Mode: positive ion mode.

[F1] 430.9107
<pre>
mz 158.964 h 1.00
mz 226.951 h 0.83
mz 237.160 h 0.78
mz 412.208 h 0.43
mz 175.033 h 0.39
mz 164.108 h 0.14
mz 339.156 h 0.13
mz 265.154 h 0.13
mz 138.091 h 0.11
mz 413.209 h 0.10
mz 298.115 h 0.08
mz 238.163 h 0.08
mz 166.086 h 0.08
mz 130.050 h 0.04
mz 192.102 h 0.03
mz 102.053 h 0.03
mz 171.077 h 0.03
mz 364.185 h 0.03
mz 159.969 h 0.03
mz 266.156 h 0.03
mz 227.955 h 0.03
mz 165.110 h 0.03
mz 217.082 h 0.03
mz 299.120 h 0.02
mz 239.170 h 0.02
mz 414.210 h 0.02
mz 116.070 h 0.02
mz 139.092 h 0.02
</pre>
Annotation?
Likely inorganic or metal-containing ion. A better scan would help confirm this. (p = 0.74). It comes off at 1.6 min.

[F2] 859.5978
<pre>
mz 441.296 h 1.00
mz 175.034 h 0.67 assignment C8H8NaO3+
mz 442.301 h 0.25
mz 249.061 h 0.18 assignment C9H13O8+
mz 311.009 h 0.18
mz 395.067 h 0.17
mz 264.131 h 0.10
mz 327.079 h 0.10
mz 226.952 h 0.09
mz 479.120 h 0.08
mz 298.118 h 0.07
mz 176.038 h 0.06
mz 522.214 h 0.05
mz 315.158 h 0.05
mz 250.116 h 0.04
mz 461.128 h 0.04
mz 467.144 h 0.04
mz 309.084 h 0.04
mz 396.108 h 0.04
mz 385.038 h 0.03
mz 204.061 h 0.03
mz 250.060 h 0.03
mz 370.092 h 0.03
mz 273.117 h 0.03
mz 553.148 h 0.03
mz 311.043 h 0.03
mz 480.129 h 0.03
mz 443.306 h 0.03
</pre>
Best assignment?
Composition C52H84NaO8+; not identified further. A better scan would help confirm this. (p = 0.93). It comes off at 1.6 min.

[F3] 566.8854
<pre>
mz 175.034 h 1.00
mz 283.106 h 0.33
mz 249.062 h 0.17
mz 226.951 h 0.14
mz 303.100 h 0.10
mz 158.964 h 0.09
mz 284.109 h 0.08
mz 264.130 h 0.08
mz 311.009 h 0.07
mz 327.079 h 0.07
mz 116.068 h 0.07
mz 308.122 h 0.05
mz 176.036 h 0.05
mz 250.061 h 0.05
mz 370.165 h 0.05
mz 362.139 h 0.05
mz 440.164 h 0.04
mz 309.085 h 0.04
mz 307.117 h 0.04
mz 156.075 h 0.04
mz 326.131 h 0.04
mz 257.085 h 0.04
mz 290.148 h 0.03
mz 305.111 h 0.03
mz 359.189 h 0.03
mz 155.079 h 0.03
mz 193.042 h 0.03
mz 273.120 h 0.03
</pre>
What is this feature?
Likely inorganic or metal-containing ion. A better scan would help confirm this. (p = 0.55). It comes off at 1.6 min.

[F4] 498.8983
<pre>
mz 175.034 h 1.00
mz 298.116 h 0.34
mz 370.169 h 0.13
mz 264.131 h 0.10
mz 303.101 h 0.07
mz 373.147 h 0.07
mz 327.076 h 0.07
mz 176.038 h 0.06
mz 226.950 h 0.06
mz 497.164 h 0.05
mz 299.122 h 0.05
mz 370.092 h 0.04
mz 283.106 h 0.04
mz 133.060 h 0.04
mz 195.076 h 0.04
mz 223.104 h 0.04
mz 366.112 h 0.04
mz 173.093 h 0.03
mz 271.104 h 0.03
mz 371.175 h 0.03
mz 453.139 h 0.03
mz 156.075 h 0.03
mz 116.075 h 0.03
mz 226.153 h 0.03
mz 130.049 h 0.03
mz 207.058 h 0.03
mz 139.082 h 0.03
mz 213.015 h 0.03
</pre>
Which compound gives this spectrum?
Likely inorganic or metal-containing ion. A better scan would help confirm this. (p = 0.78). It comes off at 1.6 min.

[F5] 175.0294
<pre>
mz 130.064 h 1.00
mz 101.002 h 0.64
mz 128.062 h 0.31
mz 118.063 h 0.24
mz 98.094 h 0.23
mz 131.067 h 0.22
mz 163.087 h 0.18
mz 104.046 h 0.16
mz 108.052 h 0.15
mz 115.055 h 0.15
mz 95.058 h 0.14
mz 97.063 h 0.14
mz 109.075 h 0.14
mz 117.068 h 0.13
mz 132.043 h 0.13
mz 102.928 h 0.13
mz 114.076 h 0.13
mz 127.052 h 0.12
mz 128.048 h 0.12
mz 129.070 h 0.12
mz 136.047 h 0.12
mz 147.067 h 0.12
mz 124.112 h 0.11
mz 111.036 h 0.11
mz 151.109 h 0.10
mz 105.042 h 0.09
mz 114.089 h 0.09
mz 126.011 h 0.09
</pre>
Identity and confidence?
No formula scored well. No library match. It comes off at 1.6 min.

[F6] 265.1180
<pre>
mz 191.118 h 1.00 assignment C8H19N2OS+ (loss of C2H2O3)
mz 98.059 h 0.86 assignment C5H8NO+
mz 103.020 h 0.81 assignment C4H7OS+
mz 116.070 h 0.72 assignment C5H10NO2+
mz 130.086 h 0.64 assignment C6H12NO2+
mz 209.129 h 0.62 assignment C8H21N2O2S+ (loss of C2O2)
mz 163.123 h 0.53 assignment C10H15N2+
mz 107.048 h 0.46 assignment C7H7O+
mz 233.129 h 0.40
mz 251.139 h 0.37
mz 136.075 h 0.27 assignment C8H10NO+
mz 202.089 h 0.14 assignment C9H16NO2S+ (loss of CH5NO2)
mz 118.085 h 0.14 assignment C5H12NO2+
mz 167.119 h 0.13
mz 248.094 h 0.12 assignment C10H18NO4S+ (loss of NH3)
mz 154.085 h 0.12 assignment C8H12NO2+
mz 108.051 h 0.11
mz 132.084 h 0.09 assignment C6H14NS+
mz 139.122 h 0.09 assignment C8H15N2+
mz 134.083 h 0.06
mz 146.062 h 0.06 assignment C6H12NOS+
mz 97.967 h 0.06 assignment C3NOS+
mz 155.079 h 0.06 assignment C7H11N2O2+
mz 137.078 h 0.05
mz 113.069 h 0.05 assignment C5H9N2O+
mz 149.107 h 0.05 assignment C9H13N2+
mz 140.071 h 0.05 assignment C7H10NO2+
mz 158.081 h 0.05 assignment C7H12NO3+
</pre>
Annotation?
Tentative composition C10H21N2O4S+. A better scan would help confirm this. (p = 0.66). It comes off at 1.6 min.

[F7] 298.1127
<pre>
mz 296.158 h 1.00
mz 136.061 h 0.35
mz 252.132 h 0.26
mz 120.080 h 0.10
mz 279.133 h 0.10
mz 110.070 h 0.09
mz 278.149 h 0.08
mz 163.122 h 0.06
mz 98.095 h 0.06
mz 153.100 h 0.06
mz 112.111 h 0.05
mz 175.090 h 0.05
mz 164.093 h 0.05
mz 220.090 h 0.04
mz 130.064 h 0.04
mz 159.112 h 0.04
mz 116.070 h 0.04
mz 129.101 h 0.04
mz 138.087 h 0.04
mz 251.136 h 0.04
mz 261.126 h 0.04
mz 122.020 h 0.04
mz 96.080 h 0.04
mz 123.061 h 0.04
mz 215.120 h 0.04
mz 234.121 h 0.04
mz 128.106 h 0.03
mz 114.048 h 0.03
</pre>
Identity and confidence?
Composition C11H16N5O5+; not identified further. A better scan would help confirm this. Much of the strong signal is not assigned to this ion. It comes off at 1.6 min.

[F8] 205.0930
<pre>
mz 118.064 h 1.00 assignment C8H8N+ from *c1c[nH]c2ccccc12
mz 146.059 h 0.68 assignment C9H8NO+ (loss of C2H5NO)
mz 143.072 h 0.38
mz 115.054 h 0.38 assignment C9H7+ (loss of C2H6N2O2)
mz 144.080 h 0.36 assignment C10H10N+ (loss of CH3NO2)
mz 142.064 h 0.31 assignment C10H8N+ (loss of CH5NO2)
mz 117.056 h 0.28
mz 132.080 h 0.27 assignment C9H10N+ from *Cc1c[nH]c2ccccc12
mz 130.064 h 0.17 assignment C9H8N+ indolylmethyl (quinolinium)
mz 188.070 h 0.14 assignment C11H10NO2+ (loss of NH3)
mz 170.061 h 0.09 assignment C11H8NO+ (loss of H2O + NH3)
mz 159.091 h 0.09 assignment C10H11N2+ tryptophan immonium
mz 147.063 h 0.08
mz 119.067 h 0.07
mz 103.053 h 0.06 assignment C8H7+
mz 155.080 h 0.06 assignment C7H11N2O2+ (loss of C4H2)
mz 133.066 h 0.05 assignment C9H9O+ (loss of C2H4N2O)
mz 99.054 h 0.05 assignment C4H7N2O+
mz 155.060 h 0.05 assignment C10H7N2+ (loss of CH6O2)
mz 145.084 h 0.04
mz 105.068 h 0.04
mz 150.089 h 0.04
mz 131.049 h 0.03
mz 116.057 h 0.03
mz 129.068 h 0.03
mz 120.079 h 0.03
mz 131.069 h 0.03
mz 128.062 h 0.03
</pre>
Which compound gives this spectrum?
Likely Tryptophan, NC(Cc1c[nH]c2ccccc12)C(=O)O (C11H12N2O2, [M+H]+). Likely class: Indoles and derivatives. (p = 0.71). It comes off at 1.7 min.
Candidates for C11H12N2O2 [M+H]+, with the chance of each: Tryptophan, NC(Cc1c[nH]c2ccccc12)C(=O)O (0.71); something else (0.29)

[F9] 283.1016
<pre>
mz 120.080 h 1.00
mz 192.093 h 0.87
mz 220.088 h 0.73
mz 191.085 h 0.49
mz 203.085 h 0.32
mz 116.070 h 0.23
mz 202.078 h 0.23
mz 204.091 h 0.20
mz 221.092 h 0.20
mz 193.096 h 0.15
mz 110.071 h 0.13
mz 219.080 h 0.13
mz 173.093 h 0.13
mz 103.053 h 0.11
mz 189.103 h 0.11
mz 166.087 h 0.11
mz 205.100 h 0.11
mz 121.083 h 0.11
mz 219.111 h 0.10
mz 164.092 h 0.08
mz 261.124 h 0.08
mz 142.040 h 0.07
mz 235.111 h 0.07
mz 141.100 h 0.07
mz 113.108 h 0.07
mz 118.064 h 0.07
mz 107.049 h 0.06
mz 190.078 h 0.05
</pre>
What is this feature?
Composition C14H16N2NaO3+; not identified further. Another ion of the same compound would help confirm this. It comes off at 1.7 min.

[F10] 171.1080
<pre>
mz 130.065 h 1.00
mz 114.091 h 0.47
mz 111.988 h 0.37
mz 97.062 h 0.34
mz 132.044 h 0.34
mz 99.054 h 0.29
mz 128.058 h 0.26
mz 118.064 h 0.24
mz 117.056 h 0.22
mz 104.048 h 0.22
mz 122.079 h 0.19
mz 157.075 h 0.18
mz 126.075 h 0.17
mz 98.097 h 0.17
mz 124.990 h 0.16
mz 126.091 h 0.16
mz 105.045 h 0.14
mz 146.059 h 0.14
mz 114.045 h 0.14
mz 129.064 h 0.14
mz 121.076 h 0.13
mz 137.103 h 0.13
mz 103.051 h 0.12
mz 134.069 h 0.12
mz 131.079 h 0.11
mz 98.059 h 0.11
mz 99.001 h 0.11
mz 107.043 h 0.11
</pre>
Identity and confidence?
Fragments with one fitting formula: 98.097 C6H12N+. No formula scored well. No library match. It comes off at 1.8 min.

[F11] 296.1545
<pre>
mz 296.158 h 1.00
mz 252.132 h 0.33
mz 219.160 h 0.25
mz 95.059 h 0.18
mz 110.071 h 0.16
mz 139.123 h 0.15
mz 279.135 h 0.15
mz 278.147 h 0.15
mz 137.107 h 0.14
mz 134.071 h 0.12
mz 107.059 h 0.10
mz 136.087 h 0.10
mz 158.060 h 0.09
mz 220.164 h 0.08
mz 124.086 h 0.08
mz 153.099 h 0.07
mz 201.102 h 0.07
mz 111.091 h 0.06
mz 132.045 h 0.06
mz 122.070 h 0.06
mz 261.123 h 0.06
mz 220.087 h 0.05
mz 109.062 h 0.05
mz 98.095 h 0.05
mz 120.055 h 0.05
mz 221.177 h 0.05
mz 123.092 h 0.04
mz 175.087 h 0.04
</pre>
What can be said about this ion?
Fragments with one fitting formula: 139.123 C8H15N2+, 137.107 C8H13N2+, 123.092 C7H11N2+, 98.095 C6H12N+. No formula scored well. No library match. It comes off at 1.8 min.

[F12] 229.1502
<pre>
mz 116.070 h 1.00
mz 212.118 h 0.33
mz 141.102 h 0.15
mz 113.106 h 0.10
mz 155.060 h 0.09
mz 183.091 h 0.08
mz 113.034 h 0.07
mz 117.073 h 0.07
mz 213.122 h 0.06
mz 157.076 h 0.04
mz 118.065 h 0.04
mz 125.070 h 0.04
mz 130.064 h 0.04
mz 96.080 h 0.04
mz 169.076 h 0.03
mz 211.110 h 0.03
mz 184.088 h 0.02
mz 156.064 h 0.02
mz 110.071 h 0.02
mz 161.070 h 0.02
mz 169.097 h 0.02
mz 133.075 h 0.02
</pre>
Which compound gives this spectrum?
No formula scored well. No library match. It comes off at 1.8 min.

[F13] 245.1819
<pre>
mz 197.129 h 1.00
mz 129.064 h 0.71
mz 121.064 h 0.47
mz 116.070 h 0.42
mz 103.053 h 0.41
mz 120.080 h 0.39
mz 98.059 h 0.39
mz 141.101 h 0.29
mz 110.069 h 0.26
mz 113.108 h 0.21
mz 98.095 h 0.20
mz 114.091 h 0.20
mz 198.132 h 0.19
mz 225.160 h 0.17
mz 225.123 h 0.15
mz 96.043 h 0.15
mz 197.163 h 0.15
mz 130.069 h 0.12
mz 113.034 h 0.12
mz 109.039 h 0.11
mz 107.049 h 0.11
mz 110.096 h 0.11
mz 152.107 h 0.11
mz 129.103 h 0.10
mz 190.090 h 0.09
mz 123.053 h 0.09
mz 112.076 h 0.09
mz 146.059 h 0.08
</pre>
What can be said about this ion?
Fragments with one fitting formula: 113.108 C6H13N2+, 98.095 C6H12N+. Ranked ion formulas (unconfirmed): C12H25N2O3+, score 0.17. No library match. It comes off at 1.8 min.

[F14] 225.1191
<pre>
mz 116.070 h 1.00 assignment C5H10NO2+
mz 161.071 h 0.25 assignment C9H9N2O+ (loss of C2H8O2)
mz 133.076 h 0.24 assignment C8H9N2+ (loss of C3H8O3)
mz 141.102 h 0.20 assignment C7H13N2O+ (loss of C4H4O2)
mz 212.118 h 0.12
mz 113.107 h 0.11 assignment C6H13N2+
mz 119.059 h 0.09 assignment C7H7N2+
mz 118.052 h 0.08
mz 113.034 h 0.08 assignment C4H5N2O2+
mz 125.069 h 0.07 assignment C6H9N2O+
mz 179.081 h 0.07 assignment C9H11N2O2+ (loss of C2H6O)
mz 155.061 h 0.05 assignment C10H7N2+ (loss of CH10O3)
mz 207.077 h 0.05
mz 96.079 h 0.04 assignment C6H10N+
mz 209.128 h 0.04
mz 132.067 h 0.04
mz 134.079 h 0.04
mz 131.059 h 0.03
mz 162.074 h 0.03
mz 130.064 h 0.03
mz 110.071 h 0.03
mz 97.968 h 0.03
mz 169.100 h 0.03
mz 183.091 h 0.03
mz 154.073 h 0.02
mz 96.042 h 0.02
mz 98.047 h 0.02
mz 181.134 h 0.02
</pre>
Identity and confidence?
Tentative composition C11H17N2O3+. A better scan would help confirm this. (p = 0.63). It comes off at 1.8 min.

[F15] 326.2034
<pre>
mz 116.070 h 1.00 assignment C5H10NO2+
mz 213.123 h 0.97 assignment C10H17N2O3+
mz 187.107 h 0.27 assignment C8H15N2O3+
mz 214.125 h 0.15
mz 98.059 h 0.13 assignment C5H8NO+
mz 183.149 h 0.13 assignment C10H19N2O+
mz 141.101 h 0.11 assignment C7H13N2O+
mz 186.124 h 0.09
mz 211.144 h 0.07 assignment C11H19N2O2+
mz 127.086 h 0.07 assignment C6H11N2O+
mz 120.080 h 0.05 assignment C8H10N+
mz 169.097 h 0.05 assignment C8H13N2O2+
mz 117.073 h 0.04
mz 126.055 h 0.04 assignment C6H8NO2+
mz 142.085 h 0.04
mz 175.036 h 0.03
mz 166.062 h 0.03
mz 154.087 h 0.03
mz 110.071 h 0.03
mz 132.081 h 0.03
mz 113.105 h 0.03
mz 99.091 h 0.02
mz 167.154 h 0.02
mz 211.106 h 0.02
mz 181.098 h 0.02
mz 184.152 h 0.02
mz 311.124 h 0.02
</pre>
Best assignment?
Tentatively Ile-Pro-Pro, CCC(C)C(N)C(=O)N1CCCC1C(=O)N1CCCC1C(=O)O or a related isomer (C16H27N3O4, [M+H]+). Likely class: Polypeptides. (p = 0.52). It comes off at 1.9 min.
Candidates for C16H27N3O4 [M+H]+, with the chance of each: Ile-Pro-Pro, CCC(C)C(N)C(=O)N1CCCC1C(=O)N1CCCC1C(=O)O (0.38); Leu-Pro-Pro, CC(C)CC(N)C(=O)N1CCCC1C(=O)N1CCCC1C(=O)O (0.30); something else (0.32)

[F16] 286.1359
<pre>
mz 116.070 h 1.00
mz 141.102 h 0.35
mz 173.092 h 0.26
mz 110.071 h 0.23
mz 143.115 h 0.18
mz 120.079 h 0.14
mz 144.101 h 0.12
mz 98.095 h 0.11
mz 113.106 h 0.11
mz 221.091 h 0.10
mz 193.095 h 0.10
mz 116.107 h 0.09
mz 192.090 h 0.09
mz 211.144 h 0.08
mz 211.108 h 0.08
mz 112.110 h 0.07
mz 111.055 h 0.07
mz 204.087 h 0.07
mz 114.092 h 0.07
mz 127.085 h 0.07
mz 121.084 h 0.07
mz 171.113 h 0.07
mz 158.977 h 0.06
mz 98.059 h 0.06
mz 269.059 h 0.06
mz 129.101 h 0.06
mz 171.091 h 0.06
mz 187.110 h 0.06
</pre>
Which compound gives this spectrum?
Fragments with one fitting formula: 121.084 C5H13O3+, 116.070 C5H10NO2+, 113.106 C6H13N2+, 112.110 C7H14N+, 111.055 C5H7N2O+, 98.095 C6H12N+. No formula scored well. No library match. It comes off at 1.9 min.

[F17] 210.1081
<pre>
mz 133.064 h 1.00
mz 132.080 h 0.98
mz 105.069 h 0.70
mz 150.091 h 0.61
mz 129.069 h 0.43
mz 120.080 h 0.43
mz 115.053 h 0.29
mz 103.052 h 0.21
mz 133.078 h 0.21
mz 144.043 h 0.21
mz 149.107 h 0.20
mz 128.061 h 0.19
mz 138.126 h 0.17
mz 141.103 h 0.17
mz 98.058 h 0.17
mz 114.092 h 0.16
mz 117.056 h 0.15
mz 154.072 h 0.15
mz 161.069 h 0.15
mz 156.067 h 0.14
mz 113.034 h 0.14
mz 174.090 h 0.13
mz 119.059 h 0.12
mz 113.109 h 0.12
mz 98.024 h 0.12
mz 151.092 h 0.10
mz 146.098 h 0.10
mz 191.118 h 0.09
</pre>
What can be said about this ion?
Fragments with one fitting formula: 141.103 C7H13N2O+. No formula scored well. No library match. It comes off at 1.9 min.

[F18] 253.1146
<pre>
mz 120.080 h 1.00 assignment C8H10N+
mz 166.086 h 0.11 assignment C9H12NO2+ (loss of C3H5NO2)
mz 103.053 h 0.10 assignment C8H7+
mz 121.083 h 0.09
mz 131.048 h 0.03
mz 107.048 h 0.03
mz 144.080 h 0.02
</pre>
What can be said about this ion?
Tentatively Ser-phe, NC(CO)C(=O)NC(Cc1ccccc1)C(=O)O or a related isomer (C12H16N2O4, [M+H]+). Likely class: Carboxylic acids and derivatives. (p = 0.68). It comes off at 1.9 min.
Candidates for C12H16N2O4 [M+H]+, with the chance of each: Ser-phe, NC(CO)C(=O)NC(Cc1ccccc1)C(=O)O (0.68); something else (0.32)

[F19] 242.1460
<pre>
mz 197.128 h 1.00 assignment C10H17N2O2+ (loss of CH3NO)
mz 141.103 h 0.37 assignment C7H13N2O+
mz 113.106 h 0.28 assignment C6H13N2+
mz 110.070 h 0.24 assignment C5H8N3+
mz 120.080 h 0.19 assignment C8H10N+
mz 121.064 h 0.17 assignment C8H9O+
mz 198.132 h 0.14
mz 225.160 h 0.14
mz 225.124 h 0.14 assignment C11H17N2O3+ (loss of NH3)
mz 169.133 h 0.12 assignment C9H17N2O+ (loss of C2H3NO2)
mz 144.080 h 0.11 assignment C10H10N+ (loss of CH10N2O3)
mz 105.067 h 0.11 assignment C3H9N2O2+
mz 152.106 h 0.11 assignment C9H14NO+ (loss of C2H6N2O2)
mz 129.103 h 0.10
mz 129.065 h 0.10 assignment C5H9N2O2+
mz 96.044 h 0.09 assignment C5H6NO+
mz 130.064 h 0.09 assignment C9H8N+
mz 153.065 h 0.09 assignment C7H9N2O2+ (loss of C4H11NO)
mz 197.165 h 0.09
mz 112.075 h 0.08 assignment C6H10NO+
mz 126.057 h 0.08
mz 116.068 h 0.07 assignment C5H10NO2+
mz 98.094 h 0.07 assignment C6H12N+
mz 152.142 h 0.07 assignment C10H18N+ (loss of CH2N2O3)
mz 123.091 h 0.06 assignment C7H11N2+
mz 155.029 h 0.06
mz 178.134 h 0.06 assignment C10H16N3+ (loss of CH2O2 + H2O)
mz 113.033 h 0.06 assignment C4H5N2O2+
</pre>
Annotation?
Tentative composition C11H20N3O3+. A better scan would help confirm this. (p = 0.76). It comes off at 2.0 min.

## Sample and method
Species: Photorhabdus or Xenorhabdus
MS platform: impact
Study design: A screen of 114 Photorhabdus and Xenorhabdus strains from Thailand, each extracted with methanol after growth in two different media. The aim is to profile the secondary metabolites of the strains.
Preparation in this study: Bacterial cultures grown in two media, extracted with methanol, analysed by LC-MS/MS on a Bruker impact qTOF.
Extract: methanol
Method: Bruker impact qTOF LC-MS/MS
Material: bacterial culture extract
Study: PhotoXeno Thai screen
